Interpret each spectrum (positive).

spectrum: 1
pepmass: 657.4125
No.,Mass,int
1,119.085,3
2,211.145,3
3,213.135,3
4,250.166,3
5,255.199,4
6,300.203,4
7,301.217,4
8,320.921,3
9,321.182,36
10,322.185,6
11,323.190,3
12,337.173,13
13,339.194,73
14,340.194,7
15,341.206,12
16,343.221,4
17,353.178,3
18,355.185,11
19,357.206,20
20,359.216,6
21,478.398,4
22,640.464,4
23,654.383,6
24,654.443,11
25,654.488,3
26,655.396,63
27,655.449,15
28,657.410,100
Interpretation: Ion formula probably C40H58NaO6+. (p = 0.51). Retention time: 10.1 min.
Peaks:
119.085: C9H11+
301.217: C20H29O2+
321.182: C20H26NaO2+
357.206: C22H29O4+
657.410: C40H58NaO6+ (precursor)

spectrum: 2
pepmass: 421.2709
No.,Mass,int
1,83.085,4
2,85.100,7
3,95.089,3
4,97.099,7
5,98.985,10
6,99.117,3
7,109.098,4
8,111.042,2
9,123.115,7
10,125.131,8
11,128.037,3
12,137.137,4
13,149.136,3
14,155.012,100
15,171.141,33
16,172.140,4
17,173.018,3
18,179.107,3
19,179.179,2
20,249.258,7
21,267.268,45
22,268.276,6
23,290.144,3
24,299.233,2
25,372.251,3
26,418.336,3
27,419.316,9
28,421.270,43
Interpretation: Ion formula probably C21H42O6P+. A better scan would help confirm this. Retention time: 10.0 min.

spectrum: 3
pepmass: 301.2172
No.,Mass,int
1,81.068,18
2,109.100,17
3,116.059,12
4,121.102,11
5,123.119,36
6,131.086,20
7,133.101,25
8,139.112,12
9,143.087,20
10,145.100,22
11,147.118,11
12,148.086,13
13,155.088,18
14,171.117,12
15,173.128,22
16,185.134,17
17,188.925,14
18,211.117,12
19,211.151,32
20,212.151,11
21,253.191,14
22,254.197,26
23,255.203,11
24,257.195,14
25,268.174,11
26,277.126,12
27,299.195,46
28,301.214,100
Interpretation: By mass alone: 171.117 C13H15+, 147.118 C11H15+, 133.101 C10H13+, 131.086 C10H11+, 121.102 C9H13+. Retention time: 10.1 min.

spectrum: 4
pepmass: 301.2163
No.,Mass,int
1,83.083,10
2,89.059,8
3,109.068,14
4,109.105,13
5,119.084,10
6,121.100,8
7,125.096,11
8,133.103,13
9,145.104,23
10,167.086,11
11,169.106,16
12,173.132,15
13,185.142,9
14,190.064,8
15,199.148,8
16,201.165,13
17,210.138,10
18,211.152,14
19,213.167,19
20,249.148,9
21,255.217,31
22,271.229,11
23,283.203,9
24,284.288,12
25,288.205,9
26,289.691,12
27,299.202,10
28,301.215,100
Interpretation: Ion formula probably C20H29O2+. Much of the strong signal is not assigned to this ion. Retention time: 9.9 min.

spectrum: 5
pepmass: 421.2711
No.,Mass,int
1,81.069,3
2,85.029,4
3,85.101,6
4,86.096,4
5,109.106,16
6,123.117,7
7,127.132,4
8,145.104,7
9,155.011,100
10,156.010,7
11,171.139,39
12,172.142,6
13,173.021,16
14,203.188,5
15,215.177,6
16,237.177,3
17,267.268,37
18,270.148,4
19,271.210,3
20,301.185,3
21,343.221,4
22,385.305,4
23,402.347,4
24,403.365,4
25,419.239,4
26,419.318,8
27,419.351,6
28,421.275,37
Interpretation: Ion formula probably C21H42O6P+. Likely class: Glycerophospholipids. (p = 0.82). Retention time: 10.0 min.
Peaks:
85.101: C6H13+
123.117: C9H15+
155.011: C3H8O5P+
173.021: C3H10O6P+
267.268: C18H35O+
421.275: C21H42O6P+ (precursor)

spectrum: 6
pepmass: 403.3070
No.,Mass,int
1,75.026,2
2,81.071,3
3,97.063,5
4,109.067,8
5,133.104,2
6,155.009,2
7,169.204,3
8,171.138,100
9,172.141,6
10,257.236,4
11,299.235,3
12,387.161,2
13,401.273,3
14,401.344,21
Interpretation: [M+H]+ of C22H42O6; a weak lead is Triethylene glycol bis(2-ethylhexanoate), CCCCC(CC)C(=O)OCCOCCOCCOC(=O)C(CC)CCCC or something close to it. A better scan would help confirm this. (p = 0.54). Retention time: 9.9 min.
Peaks:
171.138: C10H19O2+
Possible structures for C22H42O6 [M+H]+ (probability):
Triethylene glycol bis(2-ethylhexanoate), CCCCC(CC)C(=O)OCCOCCOCCOC(=O)C(CC)CCCC, p=0.23
2-[2-(2-octanoyloxyethoxy)ethoxy]ethyl octanoate, CCCCCCCC(=O)OCCOCCOCCOC(=O)CCCCCCC, p=0.17
2-[2-[2-(2-ethylhexanoyloxy)ethoxy]ethoxy]ethyl octanoate, CCCCCCCC(=O)OCCOCCOCCOC(=O)C(CC)CCCC, p=0.04
not listed, p=0.56

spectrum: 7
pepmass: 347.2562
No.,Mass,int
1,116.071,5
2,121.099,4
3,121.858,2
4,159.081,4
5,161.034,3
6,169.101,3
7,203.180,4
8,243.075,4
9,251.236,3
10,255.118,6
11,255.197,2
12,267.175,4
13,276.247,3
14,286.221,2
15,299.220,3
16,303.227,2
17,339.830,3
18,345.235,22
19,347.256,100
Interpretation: Ion formula probably C20H36NaO3+. A better scan would help confirm this. Retention time: 10.1 min.

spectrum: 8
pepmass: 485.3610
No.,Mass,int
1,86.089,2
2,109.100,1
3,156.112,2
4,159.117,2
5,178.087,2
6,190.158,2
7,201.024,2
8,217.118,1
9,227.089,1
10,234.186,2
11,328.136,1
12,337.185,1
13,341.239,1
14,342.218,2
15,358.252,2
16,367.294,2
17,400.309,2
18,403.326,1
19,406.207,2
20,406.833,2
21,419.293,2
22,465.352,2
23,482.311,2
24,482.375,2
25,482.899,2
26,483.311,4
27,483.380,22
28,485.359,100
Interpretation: Ion formula probably C29H50NaO4+. This ion alone may not settle the call. Retention time: 10.0 min.

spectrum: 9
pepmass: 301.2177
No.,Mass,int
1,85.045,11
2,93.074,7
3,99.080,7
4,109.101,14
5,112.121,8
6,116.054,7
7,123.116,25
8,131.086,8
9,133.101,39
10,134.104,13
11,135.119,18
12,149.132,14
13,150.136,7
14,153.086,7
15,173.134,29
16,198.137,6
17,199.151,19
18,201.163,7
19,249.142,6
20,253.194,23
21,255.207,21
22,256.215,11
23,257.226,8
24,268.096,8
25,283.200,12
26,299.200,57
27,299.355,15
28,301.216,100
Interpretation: Ion formula probably C20H29O2+. Retention time: 10.0 min.

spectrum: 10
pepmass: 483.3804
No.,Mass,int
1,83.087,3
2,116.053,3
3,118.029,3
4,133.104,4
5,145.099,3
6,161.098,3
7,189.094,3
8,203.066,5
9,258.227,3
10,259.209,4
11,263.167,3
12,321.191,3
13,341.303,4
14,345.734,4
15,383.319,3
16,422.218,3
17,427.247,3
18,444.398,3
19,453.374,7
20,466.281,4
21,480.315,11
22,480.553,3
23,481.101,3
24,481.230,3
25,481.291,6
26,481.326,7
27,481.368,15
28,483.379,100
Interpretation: Ion formula probably C30H52NaO3+. A better scan would help confirm this. Retention time: 9.9 min.

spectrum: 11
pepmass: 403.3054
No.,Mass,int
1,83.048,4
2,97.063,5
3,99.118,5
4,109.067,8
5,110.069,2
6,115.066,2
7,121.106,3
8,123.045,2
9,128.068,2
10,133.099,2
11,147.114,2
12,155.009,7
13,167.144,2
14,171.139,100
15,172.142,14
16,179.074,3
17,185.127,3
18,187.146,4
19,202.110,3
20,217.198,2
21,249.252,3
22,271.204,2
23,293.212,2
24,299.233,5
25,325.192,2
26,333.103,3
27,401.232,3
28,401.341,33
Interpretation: [M+H]+ of C22H42O6; a weak lead is Triethylene glycol bis(2-ethylhexanoate), CCCCC(CC)C(=O)OCCOCCOCCOC(=O)C(CC)CCCC or something close to it. A better scan would help confirm this. (p = 0.54). Retention time: 9.9 min.
Peaks:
171.139: C10H19O2+
Possible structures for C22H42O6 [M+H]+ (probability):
Triethylene glycol bis(2-ethylhexanoate), CCCCC(CC)C(=O)OCCOCCOCCOC(=O)C(CC)CCCC, p=0.23
2-[2-(2-octanoyloxyethoxy)ethoxy]ethyl octanoate, CCCCCCCC(=O)OCCOCCOCCOC(=O)CCCCCCC, p=0.17
2-[2-[2-(2-ethylhexanoyloxy)ethoxy]ethoxy]ethyl octanoate, CCCCCCCC(=O)OCCOCCOCCOC(=O)C(CC)CCCC, p=0.04
not listed, p=0.56

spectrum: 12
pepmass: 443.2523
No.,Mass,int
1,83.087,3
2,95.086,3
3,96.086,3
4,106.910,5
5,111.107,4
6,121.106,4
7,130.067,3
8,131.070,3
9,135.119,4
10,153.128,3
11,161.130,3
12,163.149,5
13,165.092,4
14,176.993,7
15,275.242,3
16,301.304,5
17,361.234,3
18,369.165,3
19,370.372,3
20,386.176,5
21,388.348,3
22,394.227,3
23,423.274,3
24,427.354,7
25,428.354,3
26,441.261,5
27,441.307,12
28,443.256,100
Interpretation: Ion formula probably C21H41NaO6P+. This ion alone may not settle the call. Retention time: 10.0 min.

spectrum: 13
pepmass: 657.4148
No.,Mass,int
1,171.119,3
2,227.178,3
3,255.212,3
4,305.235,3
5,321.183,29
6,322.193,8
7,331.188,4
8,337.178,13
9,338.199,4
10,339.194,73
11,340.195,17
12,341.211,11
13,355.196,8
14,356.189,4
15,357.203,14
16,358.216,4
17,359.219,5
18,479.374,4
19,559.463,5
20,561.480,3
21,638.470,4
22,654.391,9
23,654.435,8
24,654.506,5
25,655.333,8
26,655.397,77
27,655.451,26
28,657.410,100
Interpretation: Ion formula probably C40H58NaO6+. (p = 0.51). Retention time: 10.0 min.
Peaks:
255.212: C19H27+
321.183: C20H26NaO2+
331.188: C18H28NaO4+
337.178: C20H26NaO3+
357.203: C20H30NaO4+
359.219: C20H32NaO4+
479.374: C29H51O5+
657.410: C40H58NaO6+ (precursor)

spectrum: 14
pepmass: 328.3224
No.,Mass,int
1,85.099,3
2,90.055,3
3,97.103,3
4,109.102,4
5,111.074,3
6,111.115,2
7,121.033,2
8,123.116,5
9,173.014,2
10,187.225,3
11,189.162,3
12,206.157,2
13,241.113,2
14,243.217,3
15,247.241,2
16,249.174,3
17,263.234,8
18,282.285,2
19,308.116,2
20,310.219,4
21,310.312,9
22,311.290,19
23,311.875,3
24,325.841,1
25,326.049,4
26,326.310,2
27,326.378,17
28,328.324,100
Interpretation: Losses from the precursor: H2O to 310.312. By mass alone: 109.102 C8H13+, 90.055 C3H8NO2+. Retention time: 9.9 min.

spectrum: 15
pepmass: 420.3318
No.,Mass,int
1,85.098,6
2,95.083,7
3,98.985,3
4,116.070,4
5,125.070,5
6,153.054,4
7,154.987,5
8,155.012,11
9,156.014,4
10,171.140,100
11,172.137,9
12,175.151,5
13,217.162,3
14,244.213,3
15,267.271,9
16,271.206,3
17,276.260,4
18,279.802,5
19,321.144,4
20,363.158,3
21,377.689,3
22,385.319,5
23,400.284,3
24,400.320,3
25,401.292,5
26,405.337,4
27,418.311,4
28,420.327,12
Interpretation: Ion formula probably C22H46NO6+. A better scan would help confirm this. Retention time: 10.0 min.

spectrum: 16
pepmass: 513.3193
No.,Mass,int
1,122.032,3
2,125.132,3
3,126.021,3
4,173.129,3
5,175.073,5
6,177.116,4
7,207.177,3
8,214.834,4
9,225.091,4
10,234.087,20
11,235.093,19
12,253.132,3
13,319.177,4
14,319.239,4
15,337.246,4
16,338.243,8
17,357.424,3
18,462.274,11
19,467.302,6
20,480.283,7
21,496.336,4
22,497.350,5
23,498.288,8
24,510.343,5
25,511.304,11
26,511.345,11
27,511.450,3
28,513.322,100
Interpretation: Ion formula probably C29H46NaO6+. A better scan would help confirm this. Retention time: 10.1 min.

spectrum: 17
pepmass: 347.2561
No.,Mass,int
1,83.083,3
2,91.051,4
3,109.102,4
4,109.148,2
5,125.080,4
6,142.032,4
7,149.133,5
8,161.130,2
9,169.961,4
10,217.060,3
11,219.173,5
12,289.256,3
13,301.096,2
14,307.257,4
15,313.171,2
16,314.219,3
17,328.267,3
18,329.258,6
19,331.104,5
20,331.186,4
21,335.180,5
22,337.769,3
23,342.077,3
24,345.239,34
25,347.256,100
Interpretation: Ion formula C20H36NaO3+; adduct and structure open. This ion alone may not settle the call. Retention time: 10.1 min.

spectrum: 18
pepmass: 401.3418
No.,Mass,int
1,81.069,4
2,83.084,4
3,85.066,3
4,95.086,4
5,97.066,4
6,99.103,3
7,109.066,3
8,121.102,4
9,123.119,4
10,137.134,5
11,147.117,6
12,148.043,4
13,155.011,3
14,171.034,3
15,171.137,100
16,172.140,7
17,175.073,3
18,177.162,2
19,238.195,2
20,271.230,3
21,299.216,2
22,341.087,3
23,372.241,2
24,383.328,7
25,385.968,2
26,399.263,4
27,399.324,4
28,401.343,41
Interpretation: Ion C27H45O2+, likely [M+H]+ of C27H44O2; structure open. Retention time: 9.9 min.

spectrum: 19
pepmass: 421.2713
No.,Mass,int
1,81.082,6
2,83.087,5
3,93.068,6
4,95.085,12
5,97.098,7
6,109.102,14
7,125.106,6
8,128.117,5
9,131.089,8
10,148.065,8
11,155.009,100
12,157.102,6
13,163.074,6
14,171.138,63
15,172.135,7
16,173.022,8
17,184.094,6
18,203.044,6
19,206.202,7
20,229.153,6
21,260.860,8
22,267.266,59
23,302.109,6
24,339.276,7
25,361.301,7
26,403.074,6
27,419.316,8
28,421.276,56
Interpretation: By mass alone: 157.102 C12H13+, 125.106 C7H13N2+, 109.102 C8H13+, 95.085 C7H11+. Retention time: 10.0 min.

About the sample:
Source: Mus musculus
Instrument: maXis
Study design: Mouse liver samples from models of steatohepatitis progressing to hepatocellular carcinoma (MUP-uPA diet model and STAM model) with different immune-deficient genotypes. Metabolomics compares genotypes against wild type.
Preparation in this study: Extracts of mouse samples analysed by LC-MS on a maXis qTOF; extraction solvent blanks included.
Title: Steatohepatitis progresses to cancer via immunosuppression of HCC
